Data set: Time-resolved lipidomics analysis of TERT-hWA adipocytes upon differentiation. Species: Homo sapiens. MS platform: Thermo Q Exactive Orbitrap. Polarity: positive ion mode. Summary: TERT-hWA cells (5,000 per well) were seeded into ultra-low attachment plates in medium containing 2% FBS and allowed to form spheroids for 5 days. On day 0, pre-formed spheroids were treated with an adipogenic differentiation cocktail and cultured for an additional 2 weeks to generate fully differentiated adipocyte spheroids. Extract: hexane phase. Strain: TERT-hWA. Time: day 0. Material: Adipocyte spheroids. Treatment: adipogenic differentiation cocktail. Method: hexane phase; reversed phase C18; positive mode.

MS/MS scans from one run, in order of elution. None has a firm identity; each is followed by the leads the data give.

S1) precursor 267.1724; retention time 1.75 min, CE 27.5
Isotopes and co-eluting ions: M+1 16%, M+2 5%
57.0708 5 C4H9+
98.9848 100 H4O4P+
116.9953 3
155.0470 4 C4H12O4P+
159.0421 25
165.0914 4
183.1021 3
211.1333 26
Interpretation: Likely Tributyl phosphate, CCCCOP(=O)(OCCCC)OCCCC or a close isomer (C12H27O4P, [M+H]+). Likely class: Organic phosphoric acids and derivatives.
Structure candidates for C12H27O4P [M+H]+, most likely first: Tributyl phosphate, CCCCOP(=O)(OCCCC)OCCCC 0.41 | Triisobutyl phosphate, CC(C)COP(=O)(OCC(C)C)OCC(C)C 0.04 | something else 0.55

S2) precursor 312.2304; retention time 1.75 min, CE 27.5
57.0708 3
65.8949 12
65.8969 4
80.9486 5
91.0550 2
97.0062 4
98.9848 100 H4O4P+
116.9952 2
155.0471 20 C4H12O4P+
159.0421 22
211.1099 7 C8H20O4P+
211.1334 16
215.1049 6
Interpretation: Best ion formula, uncertain: C14H35NO4P+. Likely class: Organic phosphoric acids and derivatives. The spectrum may be mixed.
Structure candidates for C14H31O4P [M+NH4]+, most likely first: dibutyl hexyl phosphate, CCCCCCOP(=O)(OCCCC)OCCCC 0.11 | butyl ethyl octyl phosphate, CCCCCCCCOP(=O)(OCC)OCCCC 0.04 | something else 0.85

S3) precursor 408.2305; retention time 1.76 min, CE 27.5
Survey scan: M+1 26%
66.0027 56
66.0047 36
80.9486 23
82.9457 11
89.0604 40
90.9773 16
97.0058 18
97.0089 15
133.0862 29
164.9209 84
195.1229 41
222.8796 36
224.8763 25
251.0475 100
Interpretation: By mass alone: 133.0862 C6H13O3+, 89.0604 C4H9O2+. Commonly read as 133.0862 (polyethylene glycol unit), 89.0604 (polyethylene glycol unit), though other structures fit. Formula: undetermined. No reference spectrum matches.

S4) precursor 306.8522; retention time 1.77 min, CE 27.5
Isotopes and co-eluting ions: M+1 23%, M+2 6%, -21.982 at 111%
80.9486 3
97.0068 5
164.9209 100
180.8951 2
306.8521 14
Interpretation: Reads as inorganic or metal-containing ion.

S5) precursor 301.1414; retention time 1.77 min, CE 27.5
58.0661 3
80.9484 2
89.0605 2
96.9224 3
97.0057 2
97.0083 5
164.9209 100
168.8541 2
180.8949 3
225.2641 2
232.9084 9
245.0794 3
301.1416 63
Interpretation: The ion is C16H22NaO4+. Another ion of the same compound would help confirm this. Some main peaks are unassigned, so the spectrum may be mixed. The spectrum may be mixed.

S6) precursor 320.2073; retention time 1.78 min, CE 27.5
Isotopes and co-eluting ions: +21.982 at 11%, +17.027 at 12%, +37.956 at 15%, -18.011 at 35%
51.9505 10
57.0708 11 C4H9+
66.0852 100
71.0500 33 C4H7O+
80.9487 10
89.0603 15 C4H9O2+
97.0078 28
108.0598 8
111.1176 14 C8H15+
119.0857 10 C9H11+
151.0754 9 C9H11O2+
159.0654 18 C7H11O4+
215.1285 98 C11H19O4+
226.1903 9
Interpretation: The ion is C15H30NO6+. A better scan would help confirm this.

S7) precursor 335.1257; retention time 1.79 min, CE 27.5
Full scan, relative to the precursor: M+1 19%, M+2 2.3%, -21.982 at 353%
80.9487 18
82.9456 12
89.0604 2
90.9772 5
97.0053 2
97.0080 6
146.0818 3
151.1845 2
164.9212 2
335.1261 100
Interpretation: The ion is C19H20NaO4+. Another ion of the same compound would help confirm this.

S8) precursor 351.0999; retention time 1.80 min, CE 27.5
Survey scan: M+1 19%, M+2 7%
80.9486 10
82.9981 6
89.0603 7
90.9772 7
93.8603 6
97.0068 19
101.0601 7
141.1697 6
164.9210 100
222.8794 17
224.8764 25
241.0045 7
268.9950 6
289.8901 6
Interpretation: The ion is C19H20KO4+. Another ion of the same compound would help confirm this. Some main peaks are unassigned, so the spectrum may be mixed.

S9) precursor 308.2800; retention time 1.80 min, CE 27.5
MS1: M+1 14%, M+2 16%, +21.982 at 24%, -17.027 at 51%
57.0708 24 C4H9+
71.0864 35 C5H11+
80.9486 19
85.1019 34 C6H13+
89.0604 72
97.0064 20
98.9847 9
101.0604 7 C5H9O2+
133.0863 25
151.0968 76 C6H15O4+
164.9209 100
166.9168 16
222.8795 16
275.1292 8
Interpretation: C16H38NO4+; most likely C16H34O4 as [M+NH4]+. No structure assigned. Likely class: Organooxygen compounds.
Structure candidates for C16H34O4 [M+NH4]+, most likely first: 2-[2-(2-decoxyethoxy)ethoxy]ethanol, CCCCCCCCCCOCCOCCOCCO 0.22 | 2-[2-(2-decan-2-yloxyethoxy)ethoxy]ethanol, CCCCCCCCC(C)OCCOCCOCCO 0.16 | 2-[2-[2-(3-methylnonoxy)ethoxy]ethoxy]ethanol, CCCCCCC(C)CCOCCOCCOCCO 0.03 | 2-[2-(2-decan-3-yloxyethoxy)ethoxy]ethanol, CCCCCCCC(CC)OCCOCCOCCO 0.03 | something else 0.56

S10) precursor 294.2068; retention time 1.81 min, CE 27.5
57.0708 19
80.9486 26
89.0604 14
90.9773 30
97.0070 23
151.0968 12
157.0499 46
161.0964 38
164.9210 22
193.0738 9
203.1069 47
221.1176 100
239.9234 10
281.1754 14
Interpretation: The ion is C17H28NO3+. Some main peaks are unassigned, so the spectrum may be mixed. The spectrum may be mixed.

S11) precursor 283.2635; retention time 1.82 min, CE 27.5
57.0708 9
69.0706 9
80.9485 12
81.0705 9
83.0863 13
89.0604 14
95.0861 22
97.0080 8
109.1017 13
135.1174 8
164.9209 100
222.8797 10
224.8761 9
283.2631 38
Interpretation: C18H35O2+; most likely C18H34O2 as [M+H]+. No structure assigned. Some main peaks are unassigned, so the spectrum may be mixed. The spectrum may be mixed.

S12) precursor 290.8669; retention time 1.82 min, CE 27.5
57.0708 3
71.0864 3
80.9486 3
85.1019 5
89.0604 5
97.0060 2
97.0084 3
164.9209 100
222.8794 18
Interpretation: Reads as inorganic or metal-containing ion. The spectrum may be mixed.

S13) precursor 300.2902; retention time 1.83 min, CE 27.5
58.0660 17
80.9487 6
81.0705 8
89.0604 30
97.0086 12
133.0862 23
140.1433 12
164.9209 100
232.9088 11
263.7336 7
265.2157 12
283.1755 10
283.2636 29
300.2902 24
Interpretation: Best ion formula, uncertain: C18H38NO2+. Some main peaks are unassigned, so the spectrum may be mixed. The spectrum may be mixed.

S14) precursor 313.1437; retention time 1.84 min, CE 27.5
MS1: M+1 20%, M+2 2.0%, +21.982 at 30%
59.0501 3
91.0549 100 C7H7+
98.9848 11
149.0237 29 C8H5O3+
155.0473 2
159.0421 2
191.0707 4
209.0813 6 C11H13O4+
Interpretation: Likely Benzyl butyl phthalate, CCCCOC(=O)c1ccccc1C(=O)OCc1ccccc1 or a close isomer (C19H20O4, [M+H]+). Likely class: Benzene and substituted derivatives.
Structure candidates for C19H20O4 [M+H]+, most likely first: Benzyl butyl phthalate, CCCCOC(=O)c1ccccc1C(=O)OCc1ccccc1 0.82 | something else 0.18

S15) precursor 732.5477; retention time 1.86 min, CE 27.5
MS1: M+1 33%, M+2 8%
57.0708 5 C4H9+
69.0707 4 C5H9+
87.0448 14 C4H7O2+
87.0813 5 C5H11O+
89.0604 100 C4H9O2+
97.0061 5
107.0709 9 C4H11O3+
117.0916 4
133.0863 97 C6H13O3+
149.1177 15 C7H17O3+
177.1126 19 C8H17O4+
216.9222 4
290.9763 4
371.8021 4
Interpretation: C36H78NO13+; most likely C36H74O13 as [M+NH4]+. No structure assigned. Likely class: Organooxygen compounds.
Structure candidates for C36H74O13 [M+NH4]+, most likely first: CCCCCCCCCCCCOCCOCCOCCOCCOCCOCCOCCOCCOCCOCCOCCOCCO 0.50 | something else 0.50

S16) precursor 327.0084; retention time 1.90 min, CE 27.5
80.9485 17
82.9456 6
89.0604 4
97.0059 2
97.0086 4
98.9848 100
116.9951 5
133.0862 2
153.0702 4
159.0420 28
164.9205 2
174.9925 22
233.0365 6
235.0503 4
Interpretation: Best ion formula, uncertain: C9H19Cl3O4P+. The spectrum may be mixed.

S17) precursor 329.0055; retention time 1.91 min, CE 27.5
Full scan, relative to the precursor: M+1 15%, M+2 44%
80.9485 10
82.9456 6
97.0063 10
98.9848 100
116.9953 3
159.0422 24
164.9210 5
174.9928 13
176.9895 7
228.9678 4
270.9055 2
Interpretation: The ion is C9H19Cl3O4P+. The selected precursor is its M+2 isotope peak.

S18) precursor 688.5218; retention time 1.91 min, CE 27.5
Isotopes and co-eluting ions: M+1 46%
69.0708 5 C5H9+
71.0863 4 C5H11+
85.1019 3
87.0448 12 C4H7O2+
87.0811 5 C5H11O+
89.0604 100 C4H9O2+
97.0072 10
107.0708 9 C4H11O3+
108.1093 3
121.1228 4
133.0863 96 C6H13O3+
149.1176 15 C7H17O3+
177.1125 24 C8H17O4+
225.8615 3
Interpretation: C34H74NO12+; most likely C34H70O12 as [M+NH4]+. No structure assigned. Likely class: Organooxygen compounds.
Structure candidates for C34H70O12 [M+NH4]+, most likely first: CCCCCCCCCCCCOCCOCCOCCOCCOCCOCCOCCOCCOCCOCCOCCO 0.36 | CCCCCCCCCCC(C)OCCOCCOCCOCCOCCOCCOCCOCCOCCOCCOCCO (in silico) 0.04 | something else 0.60

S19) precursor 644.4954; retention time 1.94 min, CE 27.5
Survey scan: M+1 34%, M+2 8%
61.0656 3
69.0706 4 C5H9+
87.0448 11 C4H7O2+
89.0604 100 C4H9O2+
97.0071 10
107.0709 9 C4H11O3+
121.1229 4
130.0867 4
131.0704 5 C6H11O3+
133.0863 90 C6H13O3+
149.1176 13 C7H17O3+
177.1126 25 C8H17O4+
459.2802 6 C20H43O11+
499.7525 4
Interpretation: C32H70NO11+; most likely C32H66O11 as [M+NH4]+. No structure assigned. Likely class: Organooxygen compounds.
Structure candidates for C32H66O11 [M+NH4]+, most likely first: CCCCCCCCCCCCOCCOCCOCCOCCOCCOCCOCCOCCOCCOCCO 0.37 | CC(C)CC(C)CC(CC(C)C)OCCOCCOCCOCCOCCOCCOCCOCCOCCOCCO 0.06 | CCCCCCCCCCC(C)OCCOCCOCCOCCOCCOCCOCCOCCOCCOCCO (in silico) 0.04 | something else 0.53

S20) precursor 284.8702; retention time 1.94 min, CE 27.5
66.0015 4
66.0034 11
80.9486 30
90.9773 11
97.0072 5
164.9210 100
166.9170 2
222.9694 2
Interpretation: Reads as inorganic or metal-containing ion. The spectrum may be mixed.

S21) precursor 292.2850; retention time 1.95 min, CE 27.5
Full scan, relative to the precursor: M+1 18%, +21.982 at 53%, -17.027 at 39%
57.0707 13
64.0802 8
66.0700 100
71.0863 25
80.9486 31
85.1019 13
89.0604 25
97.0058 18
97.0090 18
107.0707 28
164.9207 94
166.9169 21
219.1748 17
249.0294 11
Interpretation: Best ion formula, uncertain: C16H38NO3+. Some main peaks are unassigned, so the spectrum may be mixed.

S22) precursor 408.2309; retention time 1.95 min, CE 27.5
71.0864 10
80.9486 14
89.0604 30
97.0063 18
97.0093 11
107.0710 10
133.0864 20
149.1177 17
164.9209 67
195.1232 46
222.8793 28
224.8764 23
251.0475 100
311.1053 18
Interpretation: By mass alone: 149.1177 C7H17O3+, 133.0864 C6H13O3+, 107.0710 C4H11O3+, 89.0604 C4H9O2+. Commonly read as 133.0864 (polyethylene glycol unit), 89.0604 (polyethylene glycol unit), though other structures fit. Formula: undetermined. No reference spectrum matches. The spectrum may be mixed.

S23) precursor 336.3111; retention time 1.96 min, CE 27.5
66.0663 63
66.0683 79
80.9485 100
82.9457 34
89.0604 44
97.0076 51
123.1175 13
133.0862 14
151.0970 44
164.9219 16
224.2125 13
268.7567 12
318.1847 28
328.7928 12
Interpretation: The ion is C18H42NO4+. A better scan would help confirm this. The spectrum may be mixed.

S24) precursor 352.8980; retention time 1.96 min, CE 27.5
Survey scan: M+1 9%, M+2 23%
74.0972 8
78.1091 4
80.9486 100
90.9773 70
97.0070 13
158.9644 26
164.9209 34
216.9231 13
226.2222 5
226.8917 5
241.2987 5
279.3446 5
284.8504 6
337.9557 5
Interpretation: Reads as inorganic or metal-containing ion.

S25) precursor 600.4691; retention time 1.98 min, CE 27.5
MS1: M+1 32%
71.0864 4 C5H11+
87.0448 5 C4H7O2+
89.0604 87 C4H9O2+
97.0063 7
97.0092 6
107.0709 5 C4H11O3+
133.0863 100 C6H13O3+
149.1176 11 C7H17O3+
177.1127 22 C8H17O4+
199.7863 3
358.8295 5
363.9084 3
415.2555 4 C18H39O10+
424.3058 3
Interpretation: Likely Polidocanol, CCCCCCCCCCCCOCCOCCOCCOCCOCCOCCOCCOCCOCCO or a close isomer (C30H62O10, [M+NH4]+). Likely class: Organooxygen compounds.
Structure candidates for C30H62O10 [M+NH4]+, most likely first: Polidocanol, CCCCCCCCCCCCOCCOCCOCCOCCOCCOCCOCCOCCOCCO 0.84 | something else 0.16

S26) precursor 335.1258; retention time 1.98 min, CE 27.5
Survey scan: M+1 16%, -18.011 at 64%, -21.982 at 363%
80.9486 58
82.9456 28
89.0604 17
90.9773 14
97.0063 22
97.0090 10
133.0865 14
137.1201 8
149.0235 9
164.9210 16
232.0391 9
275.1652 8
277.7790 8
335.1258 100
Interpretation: The ion is C19H20NaO4+. Another ion of the same compound would help confirm this.

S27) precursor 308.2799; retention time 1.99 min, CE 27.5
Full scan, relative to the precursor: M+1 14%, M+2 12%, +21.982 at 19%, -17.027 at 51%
57.0707 26 C4H9+
71.0863 34 C5H11+
80.9485 13
85.1019 29 C6H13+
89.0604 89
97.0079 14
101.0602 10 C5H9O2+
107.0708 9 C4H11O3+
133.0861 29
149.1177 15 C7H17O3+
151.0968 100 C6H15O4+
164.9209 66
166.9168 16
291.2537 10 C16H35O4+ (loss of NH3)
Interpretation: C16H38NO4+; most likely C16H34O4 as [M+NH4]+. No structure assigned. Likely class: Organooxygen compounds.
Structure candidates for C16H34O4 [M+NH4]+, most likely first: 2-[2-(2-decoxyethoxy)ethoxy]ethanol, CCCCCCCCCCOCCOCCOCCO 0.22 | 2-[2-(2-decan-2-yloxyethoxy)ethoxy]ethanol, CCCCCCCCC(C)OCCOCCOCCO 0.16 | 2-[2-[2-(3-methylnonoxy)ethoxy]ethoxy]ethanol, CCCCCCC(C)CCOCCOCCOCCO 0.03 | 2-[2-(2-decan-3-yloxyethoxy)ethoxy]ethanol, CCCCCCCC(CC)OCCOCCOCCO 0.03 | something else 0.56

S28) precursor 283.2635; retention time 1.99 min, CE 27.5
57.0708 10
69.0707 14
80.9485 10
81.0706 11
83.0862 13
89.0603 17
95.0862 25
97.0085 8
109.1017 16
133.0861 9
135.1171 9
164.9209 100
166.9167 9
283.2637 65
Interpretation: C18H35O2+; most likely C18H34O2 as [M+H]+. No structure assigned. The spectrum may be mixed.

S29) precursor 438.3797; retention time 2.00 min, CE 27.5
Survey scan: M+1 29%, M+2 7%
80.9486 19
89.0604 100
97.0086 12
103.0396 29 C4H7O3+
107.0709 12 C4H11O3+
121.0865 14 C5H13O3+
131.0710 10 C6H11O3+
133.0863 95
151.0970 13 C6H15O4+
164.9212 31
177.1124 12
207.1234 16 C9H19O5+
239.1497 48 C10H23O6+
253.1288 17
Interpretation: C23H52NO6+; most likely C23H48O6 as [M+NH4]+. No structure assigned. Likely class: Organooxygen compounds.
Structure candidates for C23H48O6 [M+NH4]+, most likely first: 2-[2-[2-[2-(2-tridecoxyethoxy)ethoxy]ethoxy]ethoxy]ethanol, CCCCCCCCCCCCCOCCOCCOCCOCCOCCO 0.30 | CCCCCCCCCCCC(C)OCCOCCOCCOCCOCCO (in silico) 0.05 | something else 0.65
